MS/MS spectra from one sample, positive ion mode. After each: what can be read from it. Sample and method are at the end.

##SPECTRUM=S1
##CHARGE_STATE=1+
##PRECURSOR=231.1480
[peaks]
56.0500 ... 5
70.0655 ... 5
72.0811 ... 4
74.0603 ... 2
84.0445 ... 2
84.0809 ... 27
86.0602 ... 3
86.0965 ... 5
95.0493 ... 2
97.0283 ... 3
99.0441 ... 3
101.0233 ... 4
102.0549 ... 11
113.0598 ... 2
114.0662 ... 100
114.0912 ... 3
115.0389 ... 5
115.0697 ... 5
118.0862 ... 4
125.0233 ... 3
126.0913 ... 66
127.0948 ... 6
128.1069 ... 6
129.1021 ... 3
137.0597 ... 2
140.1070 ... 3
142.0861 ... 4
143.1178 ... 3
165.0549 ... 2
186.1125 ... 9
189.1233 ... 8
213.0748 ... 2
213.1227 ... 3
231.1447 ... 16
Small ions: 84.0809 C5H10N+, 56.0500 C3H6N+. Eluted at 0.5 min.

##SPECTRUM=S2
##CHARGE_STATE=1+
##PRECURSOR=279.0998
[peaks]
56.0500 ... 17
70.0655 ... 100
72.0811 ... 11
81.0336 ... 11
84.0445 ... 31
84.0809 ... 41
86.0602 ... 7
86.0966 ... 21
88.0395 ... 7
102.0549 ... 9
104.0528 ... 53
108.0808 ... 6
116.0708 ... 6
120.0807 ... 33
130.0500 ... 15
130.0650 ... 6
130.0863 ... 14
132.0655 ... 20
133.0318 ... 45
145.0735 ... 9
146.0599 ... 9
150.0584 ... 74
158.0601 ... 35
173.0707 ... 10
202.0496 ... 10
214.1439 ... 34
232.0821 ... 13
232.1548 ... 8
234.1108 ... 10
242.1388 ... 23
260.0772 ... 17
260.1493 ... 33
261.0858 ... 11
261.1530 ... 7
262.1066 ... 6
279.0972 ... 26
[M+H]+ of C10H18N2O5S; probably gamma-Glutamylmethionine, CSCCC(NC(=O)CCC(N)C(=O)O)C(=O)O or a near isomer. Likely class: Carboxylic acids and derivatives. Eluted at 0.5 min.
Structure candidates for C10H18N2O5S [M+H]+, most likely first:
gamma-Glutamylmethionine, CSCCC(NC(=O)CCC(N)C(=O)O)C(=O)O 46%
none of these 54%
Annotated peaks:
56.0500 C3H6N+
70.0655 C4H8N+
72.0811 C4H10N+
81.0336 C5H5O+
84.0445 C4H6NO+
84.0809 C5H10N+
86.0602 C4H8NO+
86.0966 C5H12N+
88.0395 C3H6NO2+
102.0549 C4H8NO2+
104.0528 C4H10NS+
108.0808 C7H10N+
116.0708 C5H10NO2+
120.0807 C8H10N+
130.0500 C5H8NO3+
130.0650 C9H8N+
130.0863 C6H12NO2+
132.0655 C5H10NO3+
133.0318 C5H9O2S+
146.0599 C9H8NO+
150.0584 C5H12NO2S+
173.0707 C10H9N2O+

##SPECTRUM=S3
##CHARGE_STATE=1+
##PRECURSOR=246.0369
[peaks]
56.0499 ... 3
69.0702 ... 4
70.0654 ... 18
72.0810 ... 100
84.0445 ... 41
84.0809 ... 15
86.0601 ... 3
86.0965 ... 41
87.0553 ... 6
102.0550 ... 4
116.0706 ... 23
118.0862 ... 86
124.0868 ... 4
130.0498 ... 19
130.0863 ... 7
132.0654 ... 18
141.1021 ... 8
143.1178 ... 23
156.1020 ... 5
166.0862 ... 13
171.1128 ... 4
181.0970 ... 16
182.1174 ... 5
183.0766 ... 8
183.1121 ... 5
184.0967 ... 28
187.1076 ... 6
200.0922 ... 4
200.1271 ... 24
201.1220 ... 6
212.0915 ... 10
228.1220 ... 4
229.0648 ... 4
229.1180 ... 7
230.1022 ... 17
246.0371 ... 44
Ion formula C10H9NNaO5+; adduct and structure open. This ion alone may not settle the call. Much of the strong signal is not assigned to this ion. Eluted at 0.5 min.

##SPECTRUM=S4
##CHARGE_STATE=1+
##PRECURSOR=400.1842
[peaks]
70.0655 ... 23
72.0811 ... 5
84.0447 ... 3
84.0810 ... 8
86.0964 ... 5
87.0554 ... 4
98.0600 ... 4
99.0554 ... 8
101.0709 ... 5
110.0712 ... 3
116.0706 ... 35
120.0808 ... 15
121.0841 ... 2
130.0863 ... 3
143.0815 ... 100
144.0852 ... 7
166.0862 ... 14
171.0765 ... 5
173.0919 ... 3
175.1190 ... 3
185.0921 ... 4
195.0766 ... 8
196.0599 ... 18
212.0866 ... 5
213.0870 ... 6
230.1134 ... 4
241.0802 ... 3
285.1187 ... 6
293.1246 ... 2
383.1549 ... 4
Small ions: 143.0815 C6H11N2O2+, 120.0808 C8H10N+, 116.0706 C5H10NO2+, 99.0554 C4H7N2O+, 84.0810 C5H10N+, 70.0655 C4H8N+. Tentative formulas, best first: C16H26N5O7+ (96% of fragment height). Eluted at 0.5 min.

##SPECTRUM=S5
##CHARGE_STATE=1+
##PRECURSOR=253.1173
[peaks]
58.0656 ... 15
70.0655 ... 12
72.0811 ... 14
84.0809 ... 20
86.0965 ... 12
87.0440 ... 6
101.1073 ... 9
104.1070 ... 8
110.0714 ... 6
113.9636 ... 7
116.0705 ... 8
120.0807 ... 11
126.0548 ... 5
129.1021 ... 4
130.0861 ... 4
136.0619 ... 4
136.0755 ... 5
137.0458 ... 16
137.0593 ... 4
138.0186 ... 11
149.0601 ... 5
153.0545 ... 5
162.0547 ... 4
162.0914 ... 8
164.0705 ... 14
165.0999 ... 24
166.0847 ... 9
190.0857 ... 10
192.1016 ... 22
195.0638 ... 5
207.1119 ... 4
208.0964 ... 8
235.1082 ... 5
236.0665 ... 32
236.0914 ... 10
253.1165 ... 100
Ion C12H17N2O4+, likely [M+H]+ of C12H16N2O4; structure open. This scan alone may not settle the call. Eluted at 0.5 min.
Annotated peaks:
58.0656 C3H8N+
70.0655 C4H8N+
72.0811 C4H10N+
84.0809 C5H10N+
86.0965 C5H12N+
87.0440 C4H7O2+
101.1073 C5H13N2+
116.0705 C5H10NO2+
120.0807 C8H10N+
126.0548 C6H8NO2+
129.1021 C6H13N2O+
130.0861 C6H12NO2+
136.0755 C8H10NO+
137.0593 C8H9O2+
138.0186 C6H4NO3+
149.0601 C9H9O2+
153.0545 C8H9O3+
162.0547 C9H8NO2+ (loss of C3H9NO2)
162.0914 C10H12NO+ (loss of C2H5NO3)
164.0705 C9H10NO2+ (loss of C3H7NO2)
190.0857 C11H12NO2+ (loss of CH5NO2)
192.1016 C11H14NO2+ (loss of CH3NO2)
207.1119 C11H15N2O2+ (loss of CH2O2)
208.0964 C11H14NO3+ (loss of CH3NO)
235.1082 C12H15N2O3+ (loss of H2O)
236.0914 C12H14NO4+ (loss of NH3)
253.1165 C12H17N2O4+ (precursor)

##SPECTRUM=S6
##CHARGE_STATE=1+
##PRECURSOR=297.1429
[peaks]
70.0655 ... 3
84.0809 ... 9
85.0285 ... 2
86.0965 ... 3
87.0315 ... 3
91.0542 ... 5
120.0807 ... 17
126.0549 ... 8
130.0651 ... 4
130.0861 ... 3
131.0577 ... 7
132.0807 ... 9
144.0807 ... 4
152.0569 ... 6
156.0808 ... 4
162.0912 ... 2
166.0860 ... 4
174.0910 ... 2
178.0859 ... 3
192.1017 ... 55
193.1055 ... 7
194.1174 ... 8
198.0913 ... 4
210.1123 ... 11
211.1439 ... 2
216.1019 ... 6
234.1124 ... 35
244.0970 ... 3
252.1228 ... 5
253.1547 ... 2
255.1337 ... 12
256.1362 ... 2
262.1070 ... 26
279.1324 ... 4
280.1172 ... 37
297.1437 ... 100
Ion C14H21N2O5+, likely [M+H]+ of C14H20N2O5; structure open. Likely class: Carboxylic acids and derivatives. This scan alone may not settle the call. Eluted at 0.5 min.
Structure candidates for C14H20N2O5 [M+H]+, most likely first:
CC(=O)NC(CCCCn1cc(O)c(=O)cc1C)C(=O)O (in silico) 6%
CC(=O)NC(CCCCn1ccc(=O)c(O)c1C)C(=O)O (in silico) 4%
CC(=O)NC(CCCCNCC(=O)c1ccco1)C(=O)O (in silico) 3%
none of these 87%
Annotated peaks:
70.0655 C4H8N+
84.0809 C5H10N+
86.0965 C5H12N+
91.0542 C7H7+
120.0807 C8H10N+
126.0549 C6H8NO2+
130.0651 C9H8N+
130.0861 C6H12NO2+
132.0807 C9H10N+
144.0807 C10H10N+
156.0808 C11H10N+
166.0860 C9H12NO2+
178.0859 C10H12NO2+
192.1017 C11H14NO2+
194.1174 C11H16NO2+
198.0913 C13H12NO+ (loss of CH9NO4)
210.1123 C11H16NO3+ (loss of C3H5NO2)
216.1019 C13H14NO2+ (loss of CH7NO3)
234.1124 C13H16NO3+ (loss of CH5NO2)
244.0970 C14H14NO3+ (loss of 2 H2O + NH3)
252.1228 C13H18NO4+ (loss of CH3NO)
255.1337 C12H19N2O4+ (loss of C2H2O)
262.1070 C14H16NO4+ (loss of H2O + NH3)
279.1324 C14H19N2O4+ (loss of H2O)
280.1172 C14H18NO5+ (loss of NH3)
297.1437 C14H21N2O5+ (precursor)

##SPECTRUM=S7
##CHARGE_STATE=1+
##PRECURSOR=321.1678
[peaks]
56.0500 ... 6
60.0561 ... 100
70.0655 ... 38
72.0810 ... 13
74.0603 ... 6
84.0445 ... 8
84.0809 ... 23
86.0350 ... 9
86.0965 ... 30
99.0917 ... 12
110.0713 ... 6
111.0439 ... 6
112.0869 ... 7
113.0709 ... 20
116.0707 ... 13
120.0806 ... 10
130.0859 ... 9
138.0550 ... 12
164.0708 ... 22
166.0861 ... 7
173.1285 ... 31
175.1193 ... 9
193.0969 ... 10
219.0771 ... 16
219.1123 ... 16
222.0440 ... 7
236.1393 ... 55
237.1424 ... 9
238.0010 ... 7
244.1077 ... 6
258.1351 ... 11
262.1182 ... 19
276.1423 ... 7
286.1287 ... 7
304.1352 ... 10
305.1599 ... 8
Small ions: 120.0806 C8H10N+, 116.0707 C5H10NO2+, 113.0709 C5H9N2O+, 99.0917 C5H11N2+, 86.0965 C5H12N+, 84.0809 C5H10N+, 84.0445 C4H6NO+, 74.0603 C3H8NO+, 72.0810 C4H10N+, 70.0655 C4H8N+, 56.0500 C3H6N+. Eluted at 0.5 min.

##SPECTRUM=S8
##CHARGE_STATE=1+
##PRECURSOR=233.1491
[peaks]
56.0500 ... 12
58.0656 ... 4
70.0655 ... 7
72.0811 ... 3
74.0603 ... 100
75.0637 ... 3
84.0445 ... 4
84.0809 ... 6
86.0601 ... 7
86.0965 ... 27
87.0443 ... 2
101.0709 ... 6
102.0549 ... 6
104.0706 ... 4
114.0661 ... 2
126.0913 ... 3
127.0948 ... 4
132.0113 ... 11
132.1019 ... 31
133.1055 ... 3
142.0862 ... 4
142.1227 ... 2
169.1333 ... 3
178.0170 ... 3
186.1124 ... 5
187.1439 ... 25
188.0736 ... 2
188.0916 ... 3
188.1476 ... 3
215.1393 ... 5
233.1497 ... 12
Ion C10H21N2O4+, likely [M+H]+ of C10H20N2O4; structure open. Likely class: Carboxylic acids and derivatives. Eluted at 0.5 min.
Structure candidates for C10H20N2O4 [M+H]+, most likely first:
Threonylleucine, CC(C)CC(NC(=O)C(N)C(C)O)C(=O)O 30%
Thr-Ile, CCC(C)C(NC(=O)C(N)C(C)O)C(=O)O 10%
none of these 60%
Annotated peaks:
56.0500 C3H6N+
70.0655 C4H8N+
74.0603 C3H8NO+
84.0445 C4H6NO+
84.0809 C5H10N+
86.0601 C4H8NO+
86.0965 C5H12N+
101.0709 C4H9N2O+
102.0549 C4H8NO2+
132.1019 C6H14NO2+
186.1124 C9H16NO3+ (loss of CH5NO)
187.1439 C9H19N2O2+ (loss of CH2O2)
215.1393 C10H19N2O3+ (loss of H2O)
233.1497 C10H21N2O4+ (precursor)

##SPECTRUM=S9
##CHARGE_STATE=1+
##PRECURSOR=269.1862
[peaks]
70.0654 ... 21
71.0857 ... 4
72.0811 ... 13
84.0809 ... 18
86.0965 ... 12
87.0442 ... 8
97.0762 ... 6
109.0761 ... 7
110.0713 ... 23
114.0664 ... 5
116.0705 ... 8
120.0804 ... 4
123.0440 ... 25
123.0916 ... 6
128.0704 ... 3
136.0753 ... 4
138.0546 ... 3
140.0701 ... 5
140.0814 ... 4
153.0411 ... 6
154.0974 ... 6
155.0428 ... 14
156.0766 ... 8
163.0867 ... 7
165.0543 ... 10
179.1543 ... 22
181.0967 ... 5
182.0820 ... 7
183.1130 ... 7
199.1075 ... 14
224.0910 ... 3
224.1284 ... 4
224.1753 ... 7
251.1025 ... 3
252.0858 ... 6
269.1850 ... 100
Tentative composition C14H25N2O3+. This ion alone may not settle the call. Eluted at 0.6 min.
Annotated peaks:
70.0654 C4H8N+
71.0857 C5H11+
72.0811 C4H10N+
84.0809 C5H10N+
86.0965 C5H12N+
87.0442 C4H7O2+
97.0762 C5H9N2+
109.0761 C6H9N2+
116.0705 C5H10NO2+
120.0804 C8H10N+
123.0440 C7H7O2+
123.0916 C7H11N2+
128.0704 C6H10NO2+
136.0753 C8H10NO+
138.0546 C7H8NO2+
140.0701 C7H10NO2+
153.0411 C7H7NO3+•
179.1543 C11H19N2+ (loss of C3H6O3)
181.0967 C9H13N2O2+ (loss of C5H12O)
182.0820 C9H12NO3+ (loss of C5H13N)
183.1130 C9H15N2O2+ (loss of C5H10O)
199.1075 C9H15N2O3+ (loss of C5H10)
224.1284 C12H18NO3+ (loss of C2H7N)
269.1850 C14H25N2O3+ (precursor)

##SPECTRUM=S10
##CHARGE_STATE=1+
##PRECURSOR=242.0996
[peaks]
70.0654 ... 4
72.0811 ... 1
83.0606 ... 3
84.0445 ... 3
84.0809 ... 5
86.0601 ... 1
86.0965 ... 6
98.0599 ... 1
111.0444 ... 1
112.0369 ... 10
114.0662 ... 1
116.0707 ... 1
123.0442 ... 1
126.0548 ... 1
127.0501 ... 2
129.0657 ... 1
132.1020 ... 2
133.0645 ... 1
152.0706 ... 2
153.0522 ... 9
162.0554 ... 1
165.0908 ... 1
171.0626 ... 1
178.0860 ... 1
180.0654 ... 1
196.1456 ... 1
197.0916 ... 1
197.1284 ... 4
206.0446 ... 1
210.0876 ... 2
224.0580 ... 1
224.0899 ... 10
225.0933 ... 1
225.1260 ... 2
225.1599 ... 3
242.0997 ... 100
Likely pantothenic acid, CC(C)(CO)C(O)C(=O)NCCC(=O)O (C9H17NO5, [M+Na]+). This scan alone may not settle the call. Eluted at 0.6 min.
Structure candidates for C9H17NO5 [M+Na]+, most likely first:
pantothenic acid, CC(C)(CO)C(O)C(=O)NCCC(=O)O 74%
none of these 26%
Annotated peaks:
70.0654 C4H8N+
72.0811 C4H10N+
84.0445 C4H6NO+
84.0809 C5H10N+
86.0601 C4H8NO+
86.0965 C5H12N+
98.0599 C5H8NO+
111.0444 C6H7O2+
112.0369 C3H7NNaO2+
116.0707 C5H10NO2+
123.0442 C7H7O2+
126.0548 C6H8NO2+
132.1020 C6H14NO2+
133.0645 C9H9O+
152.0706 C8H10NO2+ (loss of CH7NaO3)
153.0522 C6H10NaO3+ (loss of C3H7NO2)
171.0626 C6H12NaO4+ (loss of C3H5NO)
224.0899 C9H15NNaO4+ (loss of H2O)
242.0997 C9H17NNaO5+ (precursor)

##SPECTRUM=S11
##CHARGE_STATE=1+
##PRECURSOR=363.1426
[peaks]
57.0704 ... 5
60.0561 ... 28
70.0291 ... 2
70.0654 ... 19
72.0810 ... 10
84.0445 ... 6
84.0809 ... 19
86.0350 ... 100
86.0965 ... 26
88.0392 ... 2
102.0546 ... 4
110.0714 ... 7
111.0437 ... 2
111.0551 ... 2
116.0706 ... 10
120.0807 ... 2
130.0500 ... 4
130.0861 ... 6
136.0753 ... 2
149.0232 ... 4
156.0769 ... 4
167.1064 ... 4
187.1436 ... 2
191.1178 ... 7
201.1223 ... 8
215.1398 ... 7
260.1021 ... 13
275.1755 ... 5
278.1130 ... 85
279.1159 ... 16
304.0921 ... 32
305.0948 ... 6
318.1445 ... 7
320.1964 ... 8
Small ions: 116.0706 C5H10NO2+, 86.0965 C5H12N+, 84.0809 C5H10N+, 84.0445 C4H6NO+, 72.0810 C4H10N+, 70.0654 C4H8N+. Eluted at 0.6 min.

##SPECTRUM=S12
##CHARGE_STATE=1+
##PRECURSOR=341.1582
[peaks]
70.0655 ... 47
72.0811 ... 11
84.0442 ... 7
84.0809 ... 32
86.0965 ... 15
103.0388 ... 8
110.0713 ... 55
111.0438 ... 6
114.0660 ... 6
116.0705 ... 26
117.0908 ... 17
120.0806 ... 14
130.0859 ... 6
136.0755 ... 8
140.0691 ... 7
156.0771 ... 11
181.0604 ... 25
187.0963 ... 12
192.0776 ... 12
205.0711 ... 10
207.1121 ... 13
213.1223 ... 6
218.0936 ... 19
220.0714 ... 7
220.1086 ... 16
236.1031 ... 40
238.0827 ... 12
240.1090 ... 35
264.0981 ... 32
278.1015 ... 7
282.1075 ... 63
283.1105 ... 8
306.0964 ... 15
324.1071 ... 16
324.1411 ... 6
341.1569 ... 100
Small ions: 120.0806 C8H10N+, 116.0705 C5H10NO2+, 103.0388 C4H7O3+, 86.0965 C5H12N+, 84.0809 C5H10N+, 84.0442 C4H6NO+, 72.0811 C4H10N+, 70.0655 C4H8N+. Eluted at 0.6 min.

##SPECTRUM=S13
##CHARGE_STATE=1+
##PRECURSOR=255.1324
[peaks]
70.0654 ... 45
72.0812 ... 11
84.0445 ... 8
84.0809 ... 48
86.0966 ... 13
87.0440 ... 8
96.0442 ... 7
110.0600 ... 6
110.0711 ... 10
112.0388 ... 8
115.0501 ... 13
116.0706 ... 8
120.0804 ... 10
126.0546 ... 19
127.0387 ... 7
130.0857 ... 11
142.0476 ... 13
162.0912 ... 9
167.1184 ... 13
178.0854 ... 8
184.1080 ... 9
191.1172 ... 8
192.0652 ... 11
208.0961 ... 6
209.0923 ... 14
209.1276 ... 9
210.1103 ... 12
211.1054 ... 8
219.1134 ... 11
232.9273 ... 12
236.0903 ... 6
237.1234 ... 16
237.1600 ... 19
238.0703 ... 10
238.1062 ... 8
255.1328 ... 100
Ion C10H20N2NaO4+, likely [M+Na]+ of C10H20N2O4; structure open. Likely class: Carboxylic acids and derivatives. This scan alone may not settle the call. Eluted at 0.6 min.
Annotated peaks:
70.0654 C4H8N+
72.0812 C4H10N+
84.0445 C4H6NO+
84.0809 C5H10N+
86.0966 C5H12N+
87.0440 C4H7O2+
96.0442 C5H6NO+
110.0600 C6H8NO+
112.0388 C5H6NO2+
115.0501 C4H7N2O2+
116.0706 C5H10NO2+
120.0804 C8H10N+
126.0546 C6H8NO2+
127.0387 C6H7O3+
130.0857 C6H12NO2+
142.0476 C4H9NNaO3+
162.0912 C10H12NO+ (loss of H8NNaO3)
167.1184 C9H15N2O+ (loss of CH5NaO3)
178.0854 C10H12NO2+ (loss of H8NNaO2)
210.1103 C9H17NNaO3+ (loss of CH3NO)
211.1054 C8H16N2NaO3+ (loss of C2H4O)
238.1062 C10H17NNaO4+ (loss of NH3)
255.1328 C10H20N2NaO4+ (precursor)

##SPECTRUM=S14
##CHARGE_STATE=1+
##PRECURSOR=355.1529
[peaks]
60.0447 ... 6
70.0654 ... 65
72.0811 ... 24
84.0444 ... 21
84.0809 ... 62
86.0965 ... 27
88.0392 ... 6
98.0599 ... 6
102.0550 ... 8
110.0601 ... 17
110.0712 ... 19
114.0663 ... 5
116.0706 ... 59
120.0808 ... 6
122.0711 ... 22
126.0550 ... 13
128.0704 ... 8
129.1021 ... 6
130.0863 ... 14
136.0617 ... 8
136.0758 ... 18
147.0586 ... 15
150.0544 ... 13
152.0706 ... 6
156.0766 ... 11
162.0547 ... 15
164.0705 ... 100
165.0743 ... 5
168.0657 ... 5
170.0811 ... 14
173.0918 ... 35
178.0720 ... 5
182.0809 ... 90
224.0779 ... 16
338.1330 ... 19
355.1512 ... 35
Small ions: 173.0918 C7H13N2O3+, 156.0766 C6H10N3O2+, 122.0711 C6H8N3+, 120.0808 C8H10N+, 116.0706 C5H10NO2+, 102.0550 C4H8NO2+, 88.0392 C3H6NO2+, 86.0965 C5H12N+, 84.0809 C5H10N+, 84.0444 C4H6NO+, 72.0811 C4H10N+, 70.0654 C4H8N+, 60.0447 C2H6NO+. Tentative formulas, best first: C15H24N4O4P+ (92% of fragment height). Eluted at 0.6 min.

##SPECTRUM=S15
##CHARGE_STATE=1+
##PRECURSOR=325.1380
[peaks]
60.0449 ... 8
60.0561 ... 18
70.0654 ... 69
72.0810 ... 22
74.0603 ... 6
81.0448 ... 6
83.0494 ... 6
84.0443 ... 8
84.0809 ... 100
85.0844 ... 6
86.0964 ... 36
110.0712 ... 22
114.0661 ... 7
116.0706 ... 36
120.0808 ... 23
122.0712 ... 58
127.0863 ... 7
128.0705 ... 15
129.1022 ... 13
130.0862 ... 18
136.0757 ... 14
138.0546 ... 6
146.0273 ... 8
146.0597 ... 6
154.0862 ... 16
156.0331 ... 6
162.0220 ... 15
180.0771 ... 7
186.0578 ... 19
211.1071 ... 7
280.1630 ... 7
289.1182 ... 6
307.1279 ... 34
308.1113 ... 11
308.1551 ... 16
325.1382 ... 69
Ion C15H21N2O6+, likely [M+H]+ of C15H20N2O6; structure open. This scan alone may not settle the call. Eluted at 0.6 min.
Annotated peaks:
60.0449 C2H6NO+
70.0654 C4H8N+
72.0810 C4H10N+
74.0603 C3H8NO+
81.0448 C4H5N2+
83.0494 C5H7O+
84.0443 C4H6NO+
84.0809 C5H10N+
86.0964 C5H12N+
116.0706 C5H10NO2+
120.0808 C8H10N+
127.0863 C6H11N2O+
128.0705 C6H10NO2+
129.1022 C6H13N2O+
130.0862 C6H12NO2+
136.0757 C8H10NO+
138.0546 C7H8NO2+
146.0597 C9H8NO+
154.0862 C8H12NO2+
211.1071 C10H15N2O3+
289.1182 C15H17N2O4+ (loss of 2 H2O)
307.1279 C15H19N2O5+ (loss of H2O)
308.1113 C15H18NO6+ (loss of NH3)
325.1382 C15H21N2O6+ (precursor)

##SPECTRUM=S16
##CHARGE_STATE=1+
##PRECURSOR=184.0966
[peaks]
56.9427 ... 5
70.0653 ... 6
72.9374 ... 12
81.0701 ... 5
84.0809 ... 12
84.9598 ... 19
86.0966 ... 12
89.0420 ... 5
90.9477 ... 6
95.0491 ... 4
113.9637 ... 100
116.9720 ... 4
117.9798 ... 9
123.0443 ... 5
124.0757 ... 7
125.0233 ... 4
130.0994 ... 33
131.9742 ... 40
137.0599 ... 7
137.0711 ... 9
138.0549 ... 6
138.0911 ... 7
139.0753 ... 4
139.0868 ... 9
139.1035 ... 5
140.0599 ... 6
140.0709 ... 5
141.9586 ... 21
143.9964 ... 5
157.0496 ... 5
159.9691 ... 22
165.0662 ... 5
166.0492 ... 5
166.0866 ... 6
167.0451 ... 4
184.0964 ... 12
Ion formula C9H14NO3+; adduct and structure open. Much of the strong signal is not assigned to this ion. Eluted at 0.6 min.

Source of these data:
Organism or sample type: Mus musculus
Instrument: Q Exactive
Preparation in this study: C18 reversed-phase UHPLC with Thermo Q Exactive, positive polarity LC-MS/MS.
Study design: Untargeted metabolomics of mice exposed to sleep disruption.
Treatment: sleep disruption (group not specified)
Method: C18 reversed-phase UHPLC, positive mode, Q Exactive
Strain: C57BL/6N
Title: ONR MouseStudy
